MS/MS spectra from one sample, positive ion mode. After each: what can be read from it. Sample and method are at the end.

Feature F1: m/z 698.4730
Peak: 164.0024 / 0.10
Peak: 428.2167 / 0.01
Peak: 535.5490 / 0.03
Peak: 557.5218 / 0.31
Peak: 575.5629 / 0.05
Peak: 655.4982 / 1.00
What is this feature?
Composition C36H70NNaO8P+; not identified further. A better scan would help confirm this. Elutes at 18.1 min.

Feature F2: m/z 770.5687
Peak: 184.0287 / 1.00 (C8H9O3P+•)
Peak: 502.4962 / 0.01
Peak: 508.3704 / 0.01
Peak: 645.5651 / 0.34
Peak: 646.5662 / 0.47
What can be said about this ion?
Best ion formula, uncertain: C43H81NO8P+. Confidence 0.68. Elutes at 18.3 min.

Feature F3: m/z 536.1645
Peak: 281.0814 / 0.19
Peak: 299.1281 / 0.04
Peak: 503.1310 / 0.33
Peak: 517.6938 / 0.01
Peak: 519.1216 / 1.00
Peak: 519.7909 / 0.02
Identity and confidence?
Reads as siloxane background ion. A better scan would help confirm this. Confidence 0.93. Elutes at 18.8 min.

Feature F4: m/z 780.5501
Peak: 95.0852 / 0.02
Peak: 109.1013 / 0.02
Peak: 123.1168 / 0.02
Peak: 146.9819 / 1.00 (C2H5NaO4P+)
Peak: 184.0735 / 0.12
Peak: 239.2369 / 0.02
Peak: 263.2368 / 0.02
Peak: 441.2379 / 0.02
Peak: 465.2380 / 0.07 (C23H39NaO6P+)
Peak: 478.3287 / 0.01
Peak: 502.3323 / 0.02
Peak: 575.5034 / 0.49
Peak: 597.4850 / 0.82
Peak: 721.4781 / 0.16 (C39H71NaO8P+ (loss of C3H9N))
Peak: 780.5522 / 0.05 (C42H80NNaO8P+ (precursor))
Identity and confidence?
Likely formula C42H80NO8P ([M+Na]+, ion C42H80NNaO8P+). Confidence 0.83. Elutes at 19.2 min.

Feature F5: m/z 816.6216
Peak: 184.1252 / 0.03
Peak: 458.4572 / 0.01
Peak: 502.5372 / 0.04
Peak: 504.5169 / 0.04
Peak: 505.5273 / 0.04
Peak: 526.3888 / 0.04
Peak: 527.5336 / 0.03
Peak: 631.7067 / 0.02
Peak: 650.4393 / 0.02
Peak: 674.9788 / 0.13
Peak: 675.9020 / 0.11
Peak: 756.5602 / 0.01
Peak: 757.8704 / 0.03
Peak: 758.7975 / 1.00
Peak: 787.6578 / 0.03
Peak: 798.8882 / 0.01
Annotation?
Best ion formula, uncertain: C44H87N3O8P+. Another ion of the same compound would help confirm this. Much of the strong signal is not assigned to this ion. Elutes at 19.2 min.

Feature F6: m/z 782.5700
Peak: 184.0398 / 0.74 (C11H6NO2+)
Peak: 496.4133 / 0.01
Peak: 597.5707 / 0.02
Peak: 598.5380 / 0.12
Peak: 599.5143 / 0.08 (C36H72O4P+)
Peak: 721.6603 / 0.11
Peak: 722.5142 / 1.00 (C41H73NO7P+ (loss of C3H8O))
Peak: 723.5052 / 0.66
Annotation?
Likely the lipid PC 36:4 (C44H80NO8P, [M+H]+). Confidence 0.76. Elutes at 19.2 min.

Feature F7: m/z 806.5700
Peak: 146.9819 / 0.50 (C2H5NaO4P+)
Peak: 184.0735 / 0.07
Peak: 465.2372 / 0.03
Peak: 467.2533 / 0.01
Peak: 502.3286 / 0.01
Peak: 504.3444 / 0.01
Peak: 601.5192 / 0.28
Peak: 623.5015 / 1.00
Peak: 747.4935 / 0.57 (C41H73NaO8P+ (loss of C3H9N))
Peak: 806.5676 / 0.34 (C44H82NNaO8P+ (precursor))
Best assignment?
Likely the lipid PC 36:3 (C44H82NO8P, [M+Na]+). Confidence 0.84. Elutes at 19.3 min.

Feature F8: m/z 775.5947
Peak: 95.0854 / 0.02
Peak: 109.1011 / 0.01
Peak: 146.9819 / 1.00
Peak: 184.0736 / 0.06 (C5H15NO4P+)
Peak: 225.2217 / 0.02
Peak: 272.2968 / 0.03
Peak: 427.2224 / 0.02
Peak: 464.3133 / 0.01
Peak: 474.2974 / 0.06 (C24H45NO6P+)
Peak: 511.3872 / 0.02
Peak: 569.5427 / 0.01
Peak: 570.5478 / 0.55
Peak: 591.5236 / 0.02
Peak: 592.5294 / 0.79 (C37H70NO4+)
Peak: 716.5223 / 0.23 (C39H75NO8P+ (loss of C3H9N))
Peak: 775.5959 / 0.08 (C42H84N2O8P+ (precursor))
Identity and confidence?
Best ion formula, uncertain: C42H84N2O8P+. A better scan would help confirm this. Confidence 0.80. Elutes at 19.5 min.

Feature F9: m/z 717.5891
Peak: 184.0882 / 0.95
Peak: 575.5986 / 0.09
Peak: 576.5367 / 1.00 (C37H70NO3+)
Peak: 577.2150 / 0.02
Peak: 592.5535 / 0.09
Peak: 593.5681 / 0.12
Peak: 699.7142 / 0.11
Annotation?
Likely formula C40H81N2O6P ([M+H]+, ion C40H82N2O6P+). A better scan would help confirm this. Confidence 0.73. Elutes at 19.5 min.

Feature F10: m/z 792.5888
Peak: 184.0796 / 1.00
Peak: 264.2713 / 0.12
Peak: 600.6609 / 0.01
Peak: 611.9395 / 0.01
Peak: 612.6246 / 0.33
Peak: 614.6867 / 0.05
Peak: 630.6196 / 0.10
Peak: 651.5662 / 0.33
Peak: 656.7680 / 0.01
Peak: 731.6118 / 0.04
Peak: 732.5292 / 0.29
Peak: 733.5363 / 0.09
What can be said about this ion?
Best ion formula, uncertain: C46H83NO7P+. A better scan would help confirm this. Elutes at 19.7 min.

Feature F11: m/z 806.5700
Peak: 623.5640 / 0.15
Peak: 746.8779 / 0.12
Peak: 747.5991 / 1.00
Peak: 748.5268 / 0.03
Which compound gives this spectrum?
Best ion formula, uncertain: C44H82NNaO8P+. A better scan would help confirm this. Elutes at 19.8 min.

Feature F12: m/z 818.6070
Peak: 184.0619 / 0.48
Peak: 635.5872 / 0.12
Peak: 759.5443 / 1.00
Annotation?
Best ion formula, uncertain: C48H85NO7P+. A better scan would help confirm this. Much of the strong signal is not assigned to this ion. Elutes at 19.8 min.

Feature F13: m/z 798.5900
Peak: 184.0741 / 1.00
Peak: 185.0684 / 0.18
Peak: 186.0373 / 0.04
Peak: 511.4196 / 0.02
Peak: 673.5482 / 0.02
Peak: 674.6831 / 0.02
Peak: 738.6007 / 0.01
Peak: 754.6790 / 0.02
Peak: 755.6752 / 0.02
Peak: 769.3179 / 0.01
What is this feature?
Best ion formula, uncertain: C45H83NO8P+. Elutes at 19.9 min.

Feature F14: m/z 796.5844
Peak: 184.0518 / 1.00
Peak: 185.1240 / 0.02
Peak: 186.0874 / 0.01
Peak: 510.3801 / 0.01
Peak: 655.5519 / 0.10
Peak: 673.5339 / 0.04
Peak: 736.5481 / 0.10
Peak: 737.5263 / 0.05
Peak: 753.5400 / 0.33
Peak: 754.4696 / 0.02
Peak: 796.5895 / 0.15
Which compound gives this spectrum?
Best ion formula, uncertain: C45H83NO8P+. Elutes at 19.9 min.

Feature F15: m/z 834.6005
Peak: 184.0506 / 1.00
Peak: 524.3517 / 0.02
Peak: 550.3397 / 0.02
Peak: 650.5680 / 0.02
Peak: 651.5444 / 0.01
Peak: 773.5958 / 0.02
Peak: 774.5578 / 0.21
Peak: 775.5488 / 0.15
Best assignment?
Best ion formula, uncertain: C48H85NO8P+. A better scan would help confirm this. Elutes at 20.2 min.

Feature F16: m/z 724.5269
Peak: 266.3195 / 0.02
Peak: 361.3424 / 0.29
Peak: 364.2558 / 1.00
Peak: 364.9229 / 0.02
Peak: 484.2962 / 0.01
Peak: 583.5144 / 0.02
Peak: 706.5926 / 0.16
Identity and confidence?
Best ion formula, uncertain: C41H75NO7P+. A better scan would help confirm this. Elutes at 20.3 min.

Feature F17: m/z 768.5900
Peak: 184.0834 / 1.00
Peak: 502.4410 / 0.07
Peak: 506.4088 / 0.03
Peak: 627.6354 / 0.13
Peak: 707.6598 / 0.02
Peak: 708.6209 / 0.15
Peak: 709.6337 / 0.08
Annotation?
Best ion formula, uncertain: C44H83NO7P+. A better scan would help confirm this. Elutes at 20.3 min.

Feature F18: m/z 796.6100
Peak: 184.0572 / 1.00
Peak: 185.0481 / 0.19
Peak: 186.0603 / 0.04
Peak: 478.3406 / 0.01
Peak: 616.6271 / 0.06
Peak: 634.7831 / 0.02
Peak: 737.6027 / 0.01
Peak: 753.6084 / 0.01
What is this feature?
Best ion formula, uncertain: C46H85NO7P+. What was isolated is the M+2 isotope of that ion. Elutes at 20.3 min.

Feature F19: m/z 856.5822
Peak: 146.9820 / 0.31 (C2H5NaO4P+)
Peak: 469.2693 / 0.02
Peak: 513.2382 / 0.04
Peak: 651.5355 / 0.19 (C43H71O4+)
Peak: 673.5171 / 1.00
Peak: 797.5106 / 0.15 (C45H75NaO8P+ (loss of C3H9N))
Peak: 856.5834 / 0.03 (C48H84NNaO8P+ (precursor))
Annotation?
Tentatively the lipid PC 40:6 (C48H84NO8P, [M+Na]+). Confidence 0.61. Elutes at 20.3 min.

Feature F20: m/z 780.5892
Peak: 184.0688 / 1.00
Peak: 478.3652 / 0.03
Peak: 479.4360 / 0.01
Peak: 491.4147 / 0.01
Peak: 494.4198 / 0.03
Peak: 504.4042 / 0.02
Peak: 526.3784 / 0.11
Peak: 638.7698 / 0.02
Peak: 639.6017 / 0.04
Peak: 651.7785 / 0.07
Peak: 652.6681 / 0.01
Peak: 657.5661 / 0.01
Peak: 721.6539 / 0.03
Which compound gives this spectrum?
Best ion formula, uncertain: C45H83NO7P+. Much of the strong signal is not assigned to this ion. Elutes at 20.4 min.

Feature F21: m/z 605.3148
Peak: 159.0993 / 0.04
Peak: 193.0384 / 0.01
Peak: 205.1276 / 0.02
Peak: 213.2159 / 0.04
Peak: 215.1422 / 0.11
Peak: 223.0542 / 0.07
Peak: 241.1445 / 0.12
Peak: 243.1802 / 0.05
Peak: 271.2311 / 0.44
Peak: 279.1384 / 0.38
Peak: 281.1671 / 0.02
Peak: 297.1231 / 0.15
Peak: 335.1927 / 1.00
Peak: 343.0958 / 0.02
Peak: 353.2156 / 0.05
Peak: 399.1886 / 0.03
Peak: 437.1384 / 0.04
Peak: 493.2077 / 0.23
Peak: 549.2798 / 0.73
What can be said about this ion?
Composition C33H51O6P2+; not identified further. A better scan would help confirm this. Elutes at 20.4 min.

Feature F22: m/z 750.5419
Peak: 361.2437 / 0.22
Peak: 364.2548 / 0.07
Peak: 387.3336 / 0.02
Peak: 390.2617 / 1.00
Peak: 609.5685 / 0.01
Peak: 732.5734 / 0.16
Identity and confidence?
Best ion formula, uncertain: C43H77NO7P+. A better scan would help confirm this. Elutes at 20.5 min.

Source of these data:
Sample origin: Homo sapiens
Instrument: LTQ Velos ETD
Study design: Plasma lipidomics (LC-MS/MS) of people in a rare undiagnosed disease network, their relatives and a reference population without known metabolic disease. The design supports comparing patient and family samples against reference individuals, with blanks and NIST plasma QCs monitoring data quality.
Material: blood plasma
Method: LC-MS/MS lipidomics positive mode
Clinical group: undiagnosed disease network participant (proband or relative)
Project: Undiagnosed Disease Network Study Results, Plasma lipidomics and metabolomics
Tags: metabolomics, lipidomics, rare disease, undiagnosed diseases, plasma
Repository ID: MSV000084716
